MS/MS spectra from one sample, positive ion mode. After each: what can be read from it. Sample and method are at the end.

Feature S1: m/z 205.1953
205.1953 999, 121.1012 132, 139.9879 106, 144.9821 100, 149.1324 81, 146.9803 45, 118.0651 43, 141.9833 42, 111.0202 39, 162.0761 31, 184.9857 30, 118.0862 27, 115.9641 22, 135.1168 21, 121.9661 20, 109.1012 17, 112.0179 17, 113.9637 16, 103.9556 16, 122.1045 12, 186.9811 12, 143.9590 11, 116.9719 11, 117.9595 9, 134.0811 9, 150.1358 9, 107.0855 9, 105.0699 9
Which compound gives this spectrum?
Tentative composition C15H25+.

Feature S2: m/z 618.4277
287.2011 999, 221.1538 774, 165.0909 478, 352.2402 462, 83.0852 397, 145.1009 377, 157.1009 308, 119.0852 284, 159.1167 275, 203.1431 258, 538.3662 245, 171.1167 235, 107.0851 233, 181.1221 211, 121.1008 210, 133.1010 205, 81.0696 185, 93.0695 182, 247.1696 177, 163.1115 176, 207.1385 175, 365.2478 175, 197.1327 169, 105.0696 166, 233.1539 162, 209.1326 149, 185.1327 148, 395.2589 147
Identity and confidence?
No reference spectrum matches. No confident formula. Low-mass fragments fit 165.0909 C10H13O2+, 145.1009 C11H13+, 83.0852 C6H11+.

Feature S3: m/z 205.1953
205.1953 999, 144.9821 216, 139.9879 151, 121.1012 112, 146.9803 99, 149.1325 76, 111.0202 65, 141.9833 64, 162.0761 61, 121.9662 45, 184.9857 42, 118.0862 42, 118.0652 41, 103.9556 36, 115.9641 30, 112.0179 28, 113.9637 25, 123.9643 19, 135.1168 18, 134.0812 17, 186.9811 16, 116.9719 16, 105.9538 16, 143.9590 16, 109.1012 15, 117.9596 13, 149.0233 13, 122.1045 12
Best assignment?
Tentative composition C15H25+.

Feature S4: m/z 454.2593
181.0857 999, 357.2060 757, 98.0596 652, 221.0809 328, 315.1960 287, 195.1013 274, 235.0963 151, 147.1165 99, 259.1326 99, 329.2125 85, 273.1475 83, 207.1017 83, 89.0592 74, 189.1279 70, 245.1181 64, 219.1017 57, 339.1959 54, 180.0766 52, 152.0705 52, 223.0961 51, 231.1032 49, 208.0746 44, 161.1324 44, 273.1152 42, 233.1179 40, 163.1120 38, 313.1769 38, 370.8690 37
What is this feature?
Tentative composition C27H36NO5+. Estimated probability 0.74.

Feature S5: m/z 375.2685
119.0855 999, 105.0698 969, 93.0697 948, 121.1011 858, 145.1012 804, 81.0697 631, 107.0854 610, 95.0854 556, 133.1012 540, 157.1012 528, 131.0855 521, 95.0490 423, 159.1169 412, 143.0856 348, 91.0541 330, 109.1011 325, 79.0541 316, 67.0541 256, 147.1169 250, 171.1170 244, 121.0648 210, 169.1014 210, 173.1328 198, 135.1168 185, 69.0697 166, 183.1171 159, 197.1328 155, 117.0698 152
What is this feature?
Fragment formulas: 121.1011 C9H13+, 119.0855 C9H11+, 105.0698 C8H9+, 93.0697 C7H9+. Tentative composition C27H35O+. Estimated probability 0.74.
Possible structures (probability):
  3-hydroxy-10'-apo-alpha-carotenal, CC(C=CC=O)=CC=CC=C(C)C=CC=C(C)C=CC1C(C)=CC(O)CC1(C)C as [M+H-H2O]+ 0.13
  CC(C=CC=O)=CC=CC=C(C)C=CC=C(C)C=CC1C(C)=CC=CC1(C)C as [M+H]+ (in silico) 0.09
  not listed 0.78

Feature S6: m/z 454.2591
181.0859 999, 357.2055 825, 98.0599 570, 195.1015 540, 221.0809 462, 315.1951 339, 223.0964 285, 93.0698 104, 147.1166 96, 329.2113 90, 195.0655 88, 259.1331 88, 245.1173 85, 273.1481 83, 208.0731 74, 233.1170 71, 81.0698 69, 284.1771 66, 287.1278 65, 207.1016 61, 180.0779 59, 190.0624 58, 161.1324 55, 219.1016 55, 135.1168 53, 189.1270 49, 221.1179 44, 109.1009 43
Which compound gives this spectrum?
Tentative composition C27H36NO5+. Estimated probability 0.74.

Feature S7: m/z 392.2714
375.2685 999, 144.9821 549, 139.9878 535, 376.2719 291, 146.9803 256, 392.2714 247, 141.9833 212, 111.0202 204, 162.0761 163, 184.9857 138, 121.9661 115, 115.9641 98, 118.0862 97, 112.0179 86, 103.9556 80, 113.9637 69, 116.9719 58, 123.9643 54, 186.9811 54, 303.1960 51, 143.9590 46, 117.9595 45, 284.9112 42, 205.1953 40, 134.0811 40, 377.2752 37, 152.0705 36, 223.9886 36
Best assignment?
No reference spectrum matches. No confident formula. Low-mass fragments fit 162.0761 C6H12NO4+, 118.0862 C5H12NO2+.

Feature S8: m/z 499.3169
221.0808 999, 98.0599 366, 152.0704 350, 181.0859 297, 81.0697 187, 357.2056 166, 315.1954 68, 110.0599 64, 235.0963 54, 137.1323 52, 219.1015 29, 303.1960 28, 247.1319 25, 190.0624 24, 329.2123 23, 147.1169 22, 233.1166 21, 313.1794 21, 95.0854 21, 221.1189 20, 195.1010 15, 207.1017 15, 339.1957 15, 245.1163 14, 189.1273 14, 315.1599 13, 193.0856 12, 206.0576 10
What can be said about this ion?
Tentative composition C29H43N2O5+. This scan alone may not settle the call. Estimated probability 0.69.

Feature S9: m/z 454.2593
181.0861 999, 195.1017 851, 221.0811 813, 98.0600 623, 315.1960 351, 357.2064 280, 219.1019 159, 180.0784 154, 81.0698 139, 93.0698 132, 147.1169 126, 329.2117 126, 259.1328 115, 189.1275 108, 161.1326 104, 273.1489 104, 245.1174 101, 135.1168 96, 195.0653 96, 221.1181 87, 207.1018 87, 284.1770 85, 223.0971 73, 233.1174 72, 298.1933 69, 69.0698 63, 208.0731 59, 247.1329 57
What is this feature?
Tentative composition C27H36NO5+. Estimated probability 0.74.

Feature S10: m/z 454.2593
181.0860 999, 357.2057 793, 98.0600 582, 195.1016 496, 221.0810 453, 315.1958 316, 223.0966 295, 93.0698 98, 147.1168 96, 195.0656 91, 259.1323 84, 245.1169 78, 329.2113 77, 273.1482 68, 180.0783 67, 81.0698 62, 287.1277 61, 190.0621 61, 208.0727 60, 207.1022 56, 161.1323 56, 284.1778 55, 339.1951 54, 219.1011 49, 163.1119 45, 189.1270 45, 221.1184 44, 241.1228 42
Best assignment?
Tentative composition C27H36NO5+. Estimated probability 0.74.

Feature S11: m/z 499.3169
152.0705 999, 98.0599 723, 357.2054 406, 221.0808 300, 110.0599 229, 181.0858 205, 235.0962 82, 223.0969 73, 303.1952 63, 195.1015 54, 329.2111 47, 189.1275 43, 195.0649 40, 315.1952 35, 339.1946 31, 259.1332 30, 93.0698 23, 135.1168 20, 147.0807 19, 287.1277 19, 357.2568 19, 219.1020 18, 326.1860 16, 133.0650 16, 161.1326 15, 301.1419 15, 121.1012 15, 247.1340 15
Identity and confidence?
Tentative composition C29H43N2O5+. This scan alone may not settle the call. Estimated probability 0.69.

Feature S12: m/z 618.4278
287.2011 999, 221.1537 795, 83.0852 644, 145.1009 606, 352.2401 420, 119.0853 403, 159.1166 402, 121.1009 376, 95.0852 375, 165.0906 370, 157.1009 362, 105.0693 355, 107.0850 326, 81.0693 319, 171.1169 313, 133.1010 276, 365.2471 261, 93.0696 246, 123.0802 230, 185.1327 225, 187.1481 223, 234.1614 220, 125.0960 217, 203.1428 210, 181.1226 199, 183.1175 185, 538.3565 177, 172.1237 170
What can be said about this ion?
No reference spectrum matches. No confident formula. Low-mass fragments fit 145.1009 C11H13+, 119.0853 C9H11+, 83.0852 C6H11+.

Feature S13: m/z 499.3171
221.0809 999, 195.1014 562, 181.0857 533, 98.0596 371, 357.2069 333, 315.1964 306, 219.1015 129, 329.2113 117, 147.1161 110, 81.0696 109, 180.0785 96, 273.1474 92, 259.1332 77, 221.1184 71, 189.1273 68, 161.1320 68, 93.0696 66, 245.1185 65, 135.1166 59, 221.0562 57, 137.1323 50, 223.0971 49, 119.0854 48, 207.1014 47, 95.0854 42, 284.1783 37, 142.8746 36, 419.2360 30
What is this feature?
Tentative composition C29H43N2O5+. This scan alone may not settle the call. Estimated probability 0.69.

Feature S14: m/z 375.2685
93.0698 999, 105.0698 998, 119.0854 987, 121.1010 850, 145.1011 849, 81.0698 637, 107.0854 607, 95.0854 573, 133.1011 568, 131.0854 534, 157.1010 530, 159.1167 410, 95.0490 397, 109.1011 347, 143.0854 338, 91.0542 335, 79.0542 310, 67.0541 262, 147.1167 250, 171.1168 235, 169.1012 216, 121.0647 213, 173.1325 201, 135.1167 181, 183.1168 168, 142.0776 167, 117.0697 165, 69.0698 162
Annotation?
Tentative composition C27H35O+. Estimated probability 0.74.
Possible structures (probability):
  3-hydroxy-10'-apo-alpha-carotenal, CC(C=CC=O)=CC=CC=C(C)C=CC=C(C)C=CC1C(C)=CC(O)CC1(C)C as [M+H-H2O]+ 0.13
  CC(C=CC=O)=CC=CC=C(C)C=CC=C(C)C=CC1C(C)=CC=CC1(C)C as [M+H]+ (in silico) 0.09
  not listed 0.78

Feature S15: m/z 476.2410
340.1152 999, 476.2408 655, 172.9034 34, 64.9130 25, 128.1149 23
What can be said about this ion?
Tentative composition C27H35NNaO5+. This ion alone may not settle the call. Estimated probability 0.72.

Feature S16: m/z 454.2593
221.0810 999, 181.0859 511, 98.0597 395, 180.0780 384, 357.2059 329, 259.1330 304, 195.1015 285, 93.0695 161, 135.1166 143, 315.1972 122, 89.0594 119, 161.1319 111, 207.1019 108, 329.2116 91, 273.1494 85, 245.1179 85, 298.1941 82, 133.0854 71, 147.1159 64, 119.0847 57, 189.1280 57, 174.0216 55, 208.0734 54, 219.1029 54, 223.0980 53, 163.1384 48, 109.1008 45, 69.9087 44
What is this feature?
Peaks explained: 357.2059 C22H29O4+, 259.1330 C16H19O3+, 221.0810 C12H13O4+, 195.1015 C11H15O3+, 181.0859 C10H13O3+, 98.0597 C5H8NO+. Tentative composition C27H36NO5+. Estimated probability 0.74.

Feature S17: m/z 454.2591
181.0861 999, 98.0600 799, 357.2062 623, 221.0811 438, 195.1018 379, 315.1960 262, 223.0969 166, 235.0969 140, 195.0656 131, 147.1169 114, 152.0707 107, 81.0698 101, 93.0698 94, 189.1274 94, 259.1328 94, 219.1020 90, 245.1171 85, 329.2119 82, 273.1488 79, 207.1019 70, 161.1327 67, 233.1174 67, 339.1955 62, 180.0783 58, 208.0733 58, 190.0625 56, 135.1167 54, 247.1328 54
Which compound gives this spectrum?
Peaks explained: 357.2062 C22H29O4+, 223.0969 C12H15O4+, 221.0811 C12H13O4+, 195.1018 C11H15O3+, 181.0861 C10H13O3+, 98.0600 C5H8NO+. Tentative composition C27H36NO5+. Estimated probability 0.74.

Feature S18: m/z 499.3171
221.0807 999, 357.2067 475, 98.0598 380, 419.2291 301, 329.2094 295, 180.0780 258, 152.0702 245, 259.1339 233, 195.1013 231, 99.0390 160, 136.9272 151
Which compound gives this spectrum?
Tentative composition C29H43N2O5+. Estimated probability 0.71.

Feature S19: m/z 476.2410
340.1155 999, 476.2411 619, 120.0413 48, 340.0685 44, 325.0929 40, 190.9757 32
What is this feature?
Tentative composition C27H35NNaO5+. This ion alone may not settle the call. Estimated probability 0.72.
